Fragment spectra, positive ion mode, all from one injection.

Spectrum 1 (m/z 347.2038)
strong (>30%): 163.073 [C6H7N6+ (loss of C7H20O5)] 239.125
medium (5-30%): 81.070 [C6H9+] 100.112 [C6H14N+] 109.101 [C8H13+] 123.117 [C9H15+] 143.095 154.050 [C7H8NO3+ (loss of C6H19N5O2)] 161.133 177.089 [C7H9N6+ (loss of C6H18O5)] 202.108 [C9H16NO4+ (loss of C4H11N5O)] 207.099 209.115 210.113 304.155 329.211
weak (<5%): 84.081 95.049 95.086 102.091 [C5H12NO+] 107.085 119.086 145.101 151.073 154.086 [C8H12NO2+ (loss of C5H15N5O3)] 159.117 164.077 240.128 311.200 315.178
ID: Tentatively COCNc1nc(N(COC)COC)nc(N(COC)COC)n1 (C13H26N6O5, [M+H]+). Estimated probability 0.62. Retention time: 226 s.
Ranked candidates for C13H26N6O5 [M+H]+: COCNc1nc(N(COC)COC)nc(N(COC)COC)n1: 0.62; none of these: 0.38

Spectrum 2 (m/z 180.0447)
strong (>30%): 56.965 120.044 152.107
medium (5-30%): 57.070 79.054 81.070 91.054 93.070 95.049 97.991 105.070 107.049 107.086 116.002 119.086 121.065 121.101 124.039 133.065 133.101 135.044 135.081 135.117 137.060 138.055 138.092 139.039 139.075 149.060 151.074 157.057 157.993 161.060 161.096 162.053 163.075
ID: Small ions: 105.070 C8H9+. Retention time: 228 s.

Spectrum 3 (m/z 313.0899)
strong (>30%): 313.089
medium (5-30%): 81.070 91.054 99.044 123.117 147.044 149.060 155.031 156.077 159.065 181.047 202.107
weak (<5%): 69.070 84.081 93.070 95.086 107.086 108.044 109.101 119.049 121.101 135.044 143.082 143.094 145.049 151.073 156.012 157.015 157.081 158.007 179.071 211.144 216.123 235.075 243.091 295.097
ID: Mass differences fit C5H8O4 to 181.047. Small ions: 159.065 C7H11O4+, 156.077 C6H10N3O2+, 145.049 C6H9O4+, 123.117 C9H15+, 109.101 C8H13+, 108.044 C6H6NO+, 107.086 C8H11+, 99.044 C5H7O2+, 95.086 C7H11+, 93.070 C7H9+, 91.054 C7H7+, 84.081 C5H10N+, 81.070 C6H9+, 69.070 C5H9+. Possible markers: 91.054 (benzyl or tropylium). Retention time: 226 s.

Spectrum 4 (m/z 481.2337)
strong (>30%): 481.233 [C27H33N2O6+ (precursor)]
medium (5-30%): 123.055 [C6H7N2O+] 135.080 [C9H11O+] 209.117 [C12H17O3+]
weak (<5%): 81.070 85.065 [C5H9O+] 95.086 106.029 [C6H4NO+] 107.049 [C7H7O+] 107.085 109.065 113.060 [C6H9O2+] 122.055 136.063 [C7H8N2O+•] 136.084 145.101 161.097 [C11H13O+] 167.058 173.097 [C12H13O+] 179.081 [C9H11N2O2+] 191.107 [C12H15O2+] 267.174 [C19H23O+] 268.177 279.211 285.186 [C19H25O2+ (loss of C8H8N2O4)] 297.221 [C21H29O+ (loss of C6H4N2O5)] 315.231 408.259 409.272 426.269 427.282 444.280 445.293 462.294 463.307
ID: Likely formula C27H32N2O6 ([M+H]+, ion C27H33N2O6+). Class: Benzene and substituted derivatives. Estimated probability 0.77. Retention time: 229 s.

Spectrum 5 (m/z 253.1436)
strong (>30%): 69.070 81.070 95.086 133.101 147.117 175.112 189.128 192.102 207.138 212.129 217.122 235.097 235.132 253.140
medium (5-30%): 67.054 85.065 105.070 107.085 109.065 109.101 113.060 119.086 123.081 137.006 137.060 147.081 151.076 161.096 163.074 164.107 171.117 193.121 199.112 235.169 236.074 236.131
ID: Mass differences fit H2O to 235.132, 2 H2O to 217.122, CH2O2 to 207.138, CH2O2 + H2O to 189.128. Small ions: 151.076 C9H11O2+, 147.117 C11H15+, 137.060 C8H9O2+, 133.101 C10H13+, 123.081 C8H11O+, 119.086 C9H11+, 113.060 C6H9O2+, 109.101 C8H13+, 109.065 C7H9O+, 107.085 C8H11+, 105.070 C8H9+, 95.086 C7H11+, 85.065 C5H9O+, 81.070 C6H9+, 69.070 C5H9+, 67.054 C5H7+. Retention time: 218 s.

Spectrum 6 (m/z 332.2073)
strong (>30%): 81.070 [C6H9+] 123.117 [C9H15+] 143.094 149.060 [C9H9O2+ (loss of C7H21NO4)] 163.073 202.108 [C9H16NO4+ (loss of C7H14O2)] 216.123 [C10H18NO4+ (loss of C6H12O2)] 273.076 287.069 315.065
medium (5-30%): 58.065 [C3H8N+] 84.081 [C5H10N+] 86.096 [C5H12N+] 95.086 [C7H11+] 99.044 [C5H7O2+] 115.039 [C5H7O3+] 128.107 [C7H14NO+] 132.102 [C6H14NO2+] 139.039 [C7H7O3+ (loss of C9H23NO3)] 145.050 [C6H9O4+ (loss of C10H21NO2)] 151.039 [C8H7O3+ (loss of C8H23NO3)] 151.073 156.102 [C8H14NO2+ (loss of C8H16O4)] 159.066 [C7H11O4+ (loss of C9H19NO2)] 165.089 167.082 177.089 190.124 207.100 225.109 227.139 239.124 250.154 259.096 304.070 305.081
ID: Best ion formula, uncertain: C16H30NO6+. Another ion of the same compound would help confirm this. Estimated probability 0.82. Retention time: 220 s.

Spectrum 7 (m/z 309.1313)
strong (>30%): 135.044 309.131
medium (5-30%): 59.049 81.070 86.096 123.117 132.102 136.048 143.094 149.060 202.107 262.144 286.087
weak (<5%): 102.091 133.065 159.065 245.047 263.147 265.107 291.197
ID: Small ions: 132.102 C6H14NO2+, 123.117 C9H15+, 86.096 C5H12N+, 81.070 C6H9+, 59.049 C3H7O+. Possible markers: 86.096 (leucine or isoleucine immonium). Retention time: 222 s.

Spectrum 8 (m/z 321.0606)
strong (>30%): 231.065 [C13H11O4+ (loss of C2H2O4)] 277.071 [C14H13O6+ (loss of CO2)] 321.060 [C15H13O8+ (precursor)]
medium (5-30%): 175.075 [C11H11O2+ (loss of C4H2O6)] 203.070 [C12H11O3+ (loss of C3H2O5)] 204.078 205.086 [C12H13O3+ (loss of C3O5)] 229.050 [C13H9O4+ (loss of C2H4O4)] 232.069 233.081 [C13H13O4+ (loss of C2O4)] 257.045 [C14H9O5+ (loss of CH2O2 + H2O)] 275.056 [C14H11O6+ (loss of CH2O2)] 303.050 [C15H11O7+ (loss of H2O)]
weak (<5%): 102.091 163.112 177.055 213.055 259.060 278.074 285.148 303.159
ID: [M+H]+ of C15H12O8; a weak lead is alternarian acid, COc1cc(O)c(C(=O)O)c(-c2c(C)cc(C(=O)O)oc2=O)c1 or something close to it. Estimated probability 0.55. Retention time: 227 s.
Ranked candidates for C15H12O8 [M+H]+: alternarian acid, COc1cc(O)c(C(=O)O)c(-c2c(C)cc(C(=O)O)oc2=O)c1: 0.10; Alternatain B, COc1cc(O)c(C(=O)O)c(-c2cc(=O)oc(C(=O)O)c2C)c1: 0.05; none of these: 0.85

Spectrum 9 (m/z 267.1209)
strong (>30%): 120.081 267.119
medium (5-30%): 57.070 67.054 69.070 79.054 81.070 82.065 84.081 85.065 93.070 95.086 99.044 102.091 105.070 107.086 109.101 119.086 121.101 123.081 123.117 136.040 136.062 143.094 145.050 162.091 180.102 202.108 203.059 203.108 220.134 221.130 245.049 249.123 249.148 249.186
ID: Small ions: 145.050 C6H9O4+, 136.062 C5H6N5+, 123.117 C9H15+, 123.081 C8H11O+, 120.081 C8H10N+, 109.101 C8H13+, 107.086 C8H11+, 105.070 C8H9+, 102.091 C5H12NO+, 99.044 C5H7O2+, 95.086 C7H11+, 93.070 C7H9+, 85.065 C5H9O+, 84.081 C5H10N+, 82.065 C5H8N+, 81.070 C6H9+, 79.054 C6H7+, 69.070 C5H9+, 67.054 C5H7+, 57.070 C4H9+. Possible markers: 136.062 (protonated adenine), 120.081 (phenylalanine immonium), 84.081 (lysine or pipecolate immonium). Retention time: 225 s.

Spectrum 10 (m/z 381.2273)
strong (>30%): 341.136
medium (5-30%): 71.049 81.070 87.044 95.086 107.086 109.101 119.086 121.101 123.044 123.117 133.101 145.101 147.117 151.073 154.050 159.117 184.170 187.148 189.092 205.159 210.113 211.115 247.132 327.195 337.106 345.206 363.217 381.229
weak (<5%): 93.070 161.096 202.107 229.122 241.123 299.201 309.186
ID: Likely formula C21H32O6 ([M+H]+, ion C21H33O6+). Some main peaks are unassigned, so the spectrum may be mixed. Retention time: 221 s.

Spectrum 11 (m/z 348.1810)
strong (>30%): 163.073 239.125 304.154 [C17H22NO4+ (loss of C2H4O)] 348.181 [C19H26NO5+ (precursor)]
medium (5-30%): 81.070 [C6H9+] 102.055 [C4H8NO2+] 105.070 [C8H9+] 109.101 [C8H13+] 123.117 [C9H15+] 125.060 [C7H9O2+] 126.019 [C5H4NO3+] 131.086 [C10H11+] 133.101 [C10H13+] 144.029 [C5H6NO4+] 151.073 152.034 [C7H6NO3+ (loss of C12H20O2)] 154.050 [C7H8NO3+ (loss of C12H18O2)] 161.133 [C12H17+ (loss of C7H9NO5)] 164.077 170.045 [C7H8NO4+ (loss of C12H18O)] 177.088 179.143 [C12H19O+ (loss of C7H7NO4)] 188.056 [C7H10NO5+ (loss of C12H16)] 202.108 [C9H16NO4+ (loss of C10H10O)] 207.099 209.115 210.113 [C11H16NO3+ (loss of C8H10O2)] 240.128 258.149 [C16H20NO2+ (loss of C3H6O3)] 286.144 [C17H20NO3+ (loss of C2H6O2)] 302.174 305.157 329.212 330.170 [C19H24NO4+ (loss of H2O)]
weak (<5%): 95.086 [C7H11+] 107.086 [C8H11+]
ID: Likely formula C19H25NO5 ([M+H]+, ion C19H26NO5+). Estimated probability 0.95. Retention time: 224 s.

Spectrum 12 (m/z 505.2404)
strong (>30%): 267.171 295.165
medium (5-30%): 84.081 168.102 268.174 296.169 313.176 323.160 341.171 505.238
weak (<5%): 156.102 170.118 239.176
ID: Small ions: 168.102 C9H14NO2+, 84.081 C5H10N+. Candidate ion formulas, none certain: C23H41N2O6S2+ (score 0.41, explains 96%). Retention time: 217 s.

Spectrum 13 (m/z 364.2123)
strong (>30%): 319.154 [C18H23O5+ (loss of C2H7N)]
medium (5-30%): 81.070 [C6H9+] 95.049 [C6H7O+] 107.086 [C8H11+] 109.101 [C8H13+] 123.117 [C9H15+] 133.101 [C10H13+] 143.095 153.019 [C7H5O4+] 153.041 155.034 [C7H7O4+] 163.073 202.108 [C9H16NO4+ (loss of C11H14O)] 207.066 [C11H11O4+ (loss of C9H19NO)] 207.100 219.065 [C12H11O4+ (loss of C8H19NO)] 261.076 263.056 301.144 [C18H21O4+ (loss of C2H9NO)] 305.066 320.157 323.110
weak (<5%): 95.086 102.091 123.044 [C7H7O2+] 140.070 145.101 [C11H13+] 179.107 [C11H15O2+ (loss of C9H15NO3)] 187.148 221.118 223.095 243.066 279.061 327.195 329.212 345.206
ID: Likely formula C20H26O5 ([M+NH4]+, ion C20H30NO5+). Estimated probability 0.77. Retention time: 218 s.

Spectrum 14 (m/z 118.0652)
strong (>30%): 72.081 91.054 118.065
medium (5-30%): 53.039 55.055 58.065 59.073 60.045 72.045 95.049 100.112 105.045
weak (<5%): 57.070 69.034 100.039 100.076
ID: Best ion formula, uncertain: C8H8N+. Retention time: 217 s.

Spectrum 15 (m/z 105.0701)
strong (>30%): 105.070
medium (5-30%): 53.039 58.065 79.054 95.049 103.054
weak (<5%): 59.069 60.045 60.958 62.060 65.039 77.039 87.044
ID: The ion is C8H9+. Retention time: 219 s.

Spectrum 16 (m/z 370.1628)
strong (>30%): 370.162 [C19H25NNaO5+ (precursor)]
medium (5-30%): 101.060 [C5H9O2+] 129.055 [C6H9O3+] 147.065 [C6H11O4+] 210.038 [C7H9NNaO5+ (loss of C12H16)] 326.136 [C17H21NNaO4+ (loss of C2H4O)] 337.159
weak (<5%): 55.055 [C4H7+] 57.070 [C4H9+] 71.086 [C5H11+] 73.028 [C3H5O2+] 81.070 [C6H9+] 84.081 [C5H10N+] 86.096 [C5H12N+] 95.086 [C7H11+] 97.101 [C7H13+] 105.070 [C8H9+] 107.086 [C8H11+] 111.044 [C6H7O2+] 119.085 [C9H11+] 121.065 [C8H9O+] 121.101 123.117 [C9H15+] 133.101 [C10H13+] 138.055 [C7H8NO2+] 144.102 [C7H14NO2+] 151.073 [C7H12NaO2+] 154.050 [C7H8NO3+] 182.081 [C9H12NO3+ (loss of C10H13NaO2)] 202.107 [C9H16NO4+ (loss of C10H9NaO)] 211.109 [C13H16NaO+ (loss of C6H9NO4)] 299.183 329.143 330.130 [C16H21NNaO5+ (loss of C3H4)] 338.163 353.172
ID: Likely formula C19H25NO5 ([M+Na]+, ion C19H25NNaO5+). This scan alone may not settle the call. Estimated probability 0.75. Retention time: 224 s.

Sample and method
Organism or sample type: Alternaria
Mass spectrometer: Q Exactive
Preparation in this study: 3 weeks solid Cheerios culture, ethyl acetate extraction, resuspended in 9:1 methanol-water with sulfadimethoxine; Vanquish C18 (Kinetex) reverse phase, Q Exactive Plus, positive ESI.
Time: 3 weeks
Method: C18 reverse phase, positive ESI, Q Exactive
Extract: ethyl acetate
Material: fungal culture extract
Title: Chemical and Genetic Fungal Diversity
MassIVE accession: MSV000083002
